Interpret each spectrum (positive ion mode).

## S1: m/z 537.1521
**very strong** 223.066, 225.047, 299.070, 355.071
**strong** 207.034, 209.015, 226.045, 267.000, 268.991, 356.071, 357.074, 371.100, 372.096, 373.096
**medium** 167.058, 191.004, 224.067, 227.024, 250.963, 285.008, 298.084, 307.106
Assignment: Reads as siloxane background ion. A better scan would help confirm this. Estimated probability 0.93. It comes off at 7.3 min.

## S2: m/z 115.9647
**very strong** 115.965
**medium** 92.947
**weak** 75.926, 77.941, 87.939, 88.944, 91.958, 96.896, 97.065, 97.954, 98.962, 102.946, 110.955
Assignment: Reads as inorganic or metal-containing ion. Estimated probability 0.80. It comes off at 7.6 min.

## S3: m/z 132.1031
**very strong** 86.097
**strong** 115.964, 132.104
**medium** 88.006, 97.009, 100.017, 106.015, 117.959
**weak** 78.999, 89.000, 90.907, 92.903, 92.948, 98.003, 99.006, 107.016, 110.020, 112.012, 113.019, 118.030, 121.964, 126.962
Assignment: Precursor loses CH2O2 to 86.097. C6H14NO2+; most likely C6H13NO2 as [M+H]+. No structure assigned. A better scan would help confirm this. Estimated probability 0.83. It comes off at 7.3 min.
Ranked candidates for C6H13NO2 [M+H]+: Leucine, CC(C)CC(N)C(=O)O (0.09); Isoleucine, CCC(C)C(N)C(=O)O (0.03); something else (0.88)

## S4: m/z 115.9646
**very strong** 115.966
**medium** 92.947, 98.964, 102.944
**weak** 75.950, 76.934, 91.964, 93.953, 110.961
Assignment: Reads as inorganic or metal-containing ion. Estimated probability 0.80. It comes off at 7.6 min.

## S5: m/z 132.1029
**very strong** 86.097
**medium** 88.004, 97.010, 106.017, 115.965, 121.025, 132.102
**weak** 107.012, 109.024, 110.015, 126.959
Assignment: Precursor loses CH2O2 to 86.097. C6H14NO2+; most likely C6H13NO2 as [M+H]+. No structure assigned. A better scan would help confirm this. Estimated probability 0.83. It comes off at 7.2 min.
Ranked candidates for C6H13NO2 [M+H]+: Leucine, CC(C)CC(N)C(=O)O (0.09); Isoleucine, CCC(C)C(N)C(=O)O (0.03); something else (0.88)

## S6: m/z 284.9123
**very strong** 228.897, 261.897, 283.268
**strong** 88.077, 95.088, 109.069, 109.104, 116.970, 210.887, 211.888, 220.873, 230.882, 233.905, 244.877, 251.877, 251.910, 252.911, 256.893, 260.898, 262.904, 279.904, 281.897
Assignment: Precursor loses 3 H2O to 230.882. No formula scored well. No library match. It comes off at 7.4 min.

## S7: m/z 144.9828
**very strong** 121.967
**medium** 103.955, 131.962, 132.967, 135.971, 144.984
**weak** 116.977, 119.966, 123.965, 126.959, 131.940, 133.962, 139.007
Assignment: Likely chromium adduct ion: CrC2H7NO3+. Estimated probability 0.86. It comes off at 7.7 min.

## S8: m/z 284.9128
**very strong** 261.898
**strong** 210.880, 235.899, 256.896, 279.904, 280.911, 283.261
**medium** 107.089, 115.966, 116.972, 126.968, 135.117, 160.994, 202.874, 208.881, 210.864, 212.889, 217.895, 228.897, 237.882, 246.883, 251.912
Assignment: No formula scored well. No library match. It comes off at 7.2 min.

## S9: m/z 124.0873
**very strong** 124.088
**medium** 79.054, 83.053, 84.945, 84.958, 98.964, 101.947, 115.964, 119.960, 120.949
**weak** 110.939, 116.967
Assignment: Ion formula probably C6H10N3+. It comes off at 7.5 min.

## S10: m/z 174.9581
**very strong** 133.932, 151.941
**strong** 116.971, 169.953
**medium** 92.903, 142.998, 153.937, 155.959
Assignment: Reads as inorganic or metal-containing ion. Estimated probability 0.80. It comes off at 7.2 min.

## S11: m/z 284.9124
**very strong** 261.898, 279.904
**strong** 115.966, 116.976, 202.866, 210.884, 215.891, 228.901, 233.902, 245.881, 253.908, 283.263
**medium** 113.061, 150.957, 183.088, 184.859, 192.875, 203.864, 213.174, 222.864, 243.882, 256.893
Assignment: Reads as inorganic or metal-containing ion. A better scan would help confirm this. Estimated probability 0.73. It comes off at 7.6 min.

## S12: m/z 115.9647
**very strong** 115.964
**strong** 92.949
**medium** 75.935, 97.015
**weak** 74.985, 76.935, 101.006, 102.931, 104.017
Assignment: Reads as inorganic or metal-containing ion. Estimated probability 0.80. It comes off at 7.5 min.

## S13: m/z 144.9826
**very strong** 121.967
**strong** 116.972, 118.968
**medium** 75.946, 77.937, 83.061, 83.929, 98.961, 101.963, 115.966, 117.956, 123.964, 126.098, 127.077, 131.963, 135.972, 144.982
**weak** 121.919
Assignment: Reads as inorganic or metal-containing ion. Estimated probability 0.80. It comes off at 7.2 min.

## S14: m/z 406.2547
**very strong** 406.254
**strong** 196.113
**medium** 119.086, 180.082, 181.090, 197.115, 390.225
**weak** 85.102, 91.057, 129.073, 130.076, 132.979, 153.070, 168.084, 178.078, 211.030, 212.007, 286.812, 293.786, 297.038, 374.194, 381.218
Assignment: [M+H]+ of C30H31N; best candidate, uncertain: diAMS, CC(C)(c1ccccc1)c1ccc(Nc2ccc(C(C)(C)c3ccccc3)cc2)cc1. Estimated probability 0.52. It comes off at 7.6 min.
Ranked candidates for C30H31N [M+H]+: diAMS, CC(C)(c1ccccc1)c1ccc(Nc2ccc(C(C)(C)c3ccccc3)cc2)cc1 (0.52); CCCCc1ccc(-c2ccc(N(c3ccccc3C)c3ccccc3C)cc2)cc1 (0.03); something else (0.45)

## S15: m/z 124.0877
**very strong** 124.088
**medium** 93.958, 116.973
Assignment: Ion formula probably C6H10N3+. A better scan would help confirm this. It comes off at 7.7 min.

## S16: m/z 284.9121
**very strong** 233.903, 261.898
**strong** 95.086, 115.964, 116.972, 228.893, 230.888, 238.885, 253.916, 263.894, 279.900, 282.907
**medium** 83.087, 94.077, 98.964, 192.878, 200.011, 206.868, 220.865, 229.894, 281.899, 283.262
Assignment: No formula scored well. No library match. It comes off at 7.5 min.

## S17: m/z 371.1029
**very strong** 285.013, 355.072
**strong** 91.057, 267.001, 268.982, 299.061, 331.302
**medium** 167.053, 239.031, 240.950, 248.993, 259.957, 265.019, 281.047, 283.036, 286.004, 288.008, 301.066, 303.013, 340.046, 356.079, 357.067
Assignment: Reads as siloxane background ion. Estimated probability 0.95. It comes off at 7.4 min.

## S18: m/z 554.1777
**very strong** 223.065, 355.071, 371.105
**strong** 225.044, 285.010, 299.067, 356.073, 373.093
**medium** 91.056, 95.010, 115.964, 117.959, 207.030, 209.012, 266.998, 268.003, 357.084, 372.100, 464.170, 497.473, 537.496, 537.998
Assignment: Reads as siloxane background ion. A better scan would help confirm this. Estimated probability 0.93. It comes off at 7.4 min.

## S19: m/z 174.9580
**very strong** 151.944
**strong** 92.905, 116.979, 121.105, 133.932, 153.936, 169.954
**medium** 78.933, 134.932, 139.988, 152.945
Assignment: Reads as inorganic or metal-containing ion. A better scan would help confirm this. Estimated probability 0.77. It comes off at 7.2 min.

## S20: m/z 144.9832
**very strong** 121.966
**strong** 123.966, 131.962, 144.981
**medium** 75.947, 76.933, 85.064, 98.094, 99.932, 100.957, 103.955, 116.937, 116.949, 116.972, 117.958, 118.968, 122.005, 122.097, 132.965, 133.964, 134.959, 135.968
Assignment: Reads as inorganic or metal-containing ion. A better scan would help confirm this. Estimated probability 0.73. It comes off at 7.7 min.

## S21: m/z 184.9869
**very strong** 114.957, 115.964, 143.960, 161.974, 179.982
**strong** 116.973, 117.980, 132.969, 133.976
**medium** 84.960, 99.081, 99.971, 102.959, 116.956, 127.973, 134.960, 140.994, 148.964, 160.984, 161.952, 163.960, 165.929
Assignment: Reads as inorganic or metal-containing ion. A better scan would help confirm this. Estimated probability 0.78. It comes off at 7.5 min.

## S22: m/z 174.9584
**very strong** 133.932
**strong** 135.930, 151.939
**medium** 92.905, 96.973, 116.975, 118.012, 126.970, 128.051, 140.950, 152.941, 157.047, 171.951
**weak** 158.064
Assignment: Reads as inorganic or metal-containing ion. Estimated probability 0.80. It comes off at 7.5 min.

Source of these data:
Instrument: maXis
Run details: run type: blank
Dataset: CMI - UVA Fecal Metabolomics 10.11.2018
MassIVE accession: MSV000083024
